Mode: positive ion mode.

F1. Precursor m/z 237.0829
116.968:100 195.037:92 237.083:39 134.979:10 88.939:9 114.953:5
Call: Reads as calcium adduct ion (CaC8H21O3S+). RT 8.4 min.

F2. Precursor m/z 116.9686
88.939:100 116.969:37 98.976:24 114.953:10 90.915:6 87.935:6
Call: Reads as inorganic or metal-containing ion. RT 8.5 min.

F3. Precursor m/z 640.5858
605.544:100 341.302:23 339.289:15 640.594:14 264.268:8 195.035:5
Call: Best ion formula, uncertain: C39H78NO5+. Another ion of the same compound would help confirm this. RT 8.5 min.

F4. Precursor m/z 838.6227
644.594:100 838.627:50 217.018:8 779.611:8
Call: A weak lead: PC 38:1, C46H90NO8P, [M+Na]+. Another ion of the same compound would help confirm this. RT 8.5 min.

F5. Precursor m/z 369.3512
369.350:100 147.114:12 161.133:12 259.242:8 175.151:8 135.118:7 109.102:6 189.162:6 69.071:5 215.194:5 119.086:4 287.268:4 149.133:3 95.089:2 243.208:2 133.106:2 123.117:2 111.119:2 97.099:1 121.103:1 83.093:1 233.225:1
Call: The ion is C27H45+. RT 8.6 min.

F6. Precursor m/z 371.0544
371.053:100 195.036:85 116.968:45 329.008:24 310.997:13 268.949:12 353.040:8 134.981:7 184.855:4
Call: Reads as metal adduct ion. RT 8.6 min.

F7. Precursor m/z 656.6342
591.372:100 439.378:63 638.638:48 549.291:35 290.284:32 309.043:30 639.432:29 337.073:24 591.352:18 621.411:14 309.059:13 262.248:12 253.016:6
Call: The ion is C44H82NO2+. A better scan would help confirm this. RT 8.6 min.

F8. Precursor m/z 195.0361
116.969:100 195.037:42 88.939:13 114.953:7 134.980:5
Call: Reads as inorganic or metal-containing ion. RT 8.6 min.

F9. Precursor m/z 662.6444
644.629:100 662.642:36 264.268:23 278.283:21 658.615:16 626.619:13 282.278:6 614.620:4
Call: Best ion formula, uncertain: C43H84NO3+. A better scan would help confirm this. RT 8.7 min.

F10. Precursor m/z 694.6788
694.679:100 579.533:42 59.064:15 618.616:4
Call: Reads as inorganic or metal-containing ion. RT 8.7 min.

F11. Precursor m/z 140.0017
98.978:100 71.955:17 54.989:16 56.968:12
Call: Reads as inorganic or metal-containing ion. RT 8.7 min.

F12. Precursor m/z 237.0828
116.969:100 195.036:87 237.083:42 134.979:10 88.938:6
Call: Reads as calcium adduct ion (CaC8H21O3S+). RT 8.8 min.

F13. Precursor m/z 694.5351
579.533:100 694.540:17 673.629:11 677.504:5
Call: The ion is C37H77NO8P+. RT 8.9 min.

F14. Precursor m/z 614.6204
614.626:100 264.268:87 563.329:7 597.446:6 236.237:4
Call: Best ion formula, uncertain: C42H80NO+. RT 8.9 min.
Annotated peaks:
  236.237 C16H30N+
  264.268 C18H34N+
  614.626 C42H80NO+ precursor

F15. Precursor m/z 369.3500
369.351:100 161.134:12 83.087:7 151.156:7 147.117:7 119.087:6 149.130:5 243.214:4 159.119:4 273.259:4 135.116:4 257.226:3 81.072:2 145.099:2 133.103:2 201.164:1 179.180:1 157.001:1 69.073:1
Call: The ion is C27H45+. A better scan would help confirm this. RT 9.0 min.

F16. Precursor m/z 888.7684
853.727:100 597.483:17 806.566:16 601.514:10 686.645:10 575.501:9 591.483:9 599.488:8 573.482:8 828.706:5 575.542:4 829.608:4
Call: Best ion formula, uncertain: C55H102NO7+. RT 9.1 min.
Annotated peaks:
  575.501 C37H67O4+
  575.542 C38H71O3+
  599.488 C35H67O7+
  686.645 C45H84NO3+
  828.706 C52H94NO6+
  853.727 C55H97O6+

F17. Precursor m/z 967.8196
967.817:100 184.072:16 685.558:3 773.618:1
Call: Tentatively CCCCCCCCC=CCCCCCC(=O)OC(C=CCCCCCCCCCCCC)C(COP(=O)([O-])OCC[N+](C)(C)C)NC(=O)CCCCCCCCCCCCCCCCCC or a related isomer (C57H111N2O7P, [M+H]+). RT 9.1 min.
Annotated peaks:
  184.072 C5H15NO4P+
  685.558 C40H78O6P+
  773.618 C43H86N2O7P+
  967.817 C57H112N2O7P+ precursor

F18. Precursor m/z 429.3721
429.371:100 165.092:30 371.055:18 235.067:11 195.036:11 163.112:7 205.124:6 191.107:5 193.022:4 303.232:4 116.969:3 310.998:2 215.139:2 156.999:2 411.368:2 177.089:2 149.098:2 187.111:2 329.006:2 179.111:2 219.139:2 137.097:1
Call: The ion is C29H49O2+. A better scan would help confirm this. RT 9.1 min.

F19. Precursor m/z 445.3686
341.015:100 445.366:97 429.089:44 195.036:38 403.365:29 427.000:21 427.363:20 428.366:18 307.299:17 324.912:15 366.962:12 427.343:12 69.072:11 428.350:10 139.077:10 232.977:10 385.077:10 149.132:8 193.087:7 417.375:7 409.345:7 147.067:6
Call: Best ion formula, uncertain: C29H49O3+. A better scan would help confirm this. Some main peaks are unassigned, so the spectrum may be mixed. RT 9.2 min.

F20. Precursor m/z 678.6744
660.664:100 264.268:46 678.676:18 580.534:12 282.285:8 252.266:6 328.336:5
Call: A weak lead: Cer 44:1;O2, C44H87NO3, [M+H]+. RT 9.3 min.
Annotated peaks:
  264.268 C18H34N+
  660.664 C44H86NO2+
  678.676 C44H88NO3+ precursor

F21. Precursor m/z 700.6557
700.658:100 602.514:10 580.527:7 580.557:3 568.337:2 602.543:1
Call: The ion is C44H87NNaO3+. Another ion of the same compound would help confirm this. RT 9.3 min.

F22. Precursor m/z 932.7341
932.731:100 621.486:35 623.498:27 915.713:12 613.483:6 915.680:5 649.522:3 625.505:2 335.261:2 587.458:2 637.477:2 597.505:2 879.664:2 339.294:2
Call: Best ion formula, uncertain: C59H98NO7+. RT 9.3 min.
Annotated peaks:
  597.505 C43H65O+
  613.483 C39H65O5+
  621.486 C41H65O4+
  649.522 C43H69O4+
  915.713 C59H95O7+
  932.731 C59H98NO7+ precursor

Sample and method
Study organism: Homo sapiens/Rattus norvegicus
Study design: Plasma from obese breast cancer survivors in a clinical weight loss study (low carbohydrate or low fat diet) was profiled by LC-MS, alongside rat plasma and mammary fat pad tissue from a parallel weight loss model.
Sample: method: QTOF positive mode
Title: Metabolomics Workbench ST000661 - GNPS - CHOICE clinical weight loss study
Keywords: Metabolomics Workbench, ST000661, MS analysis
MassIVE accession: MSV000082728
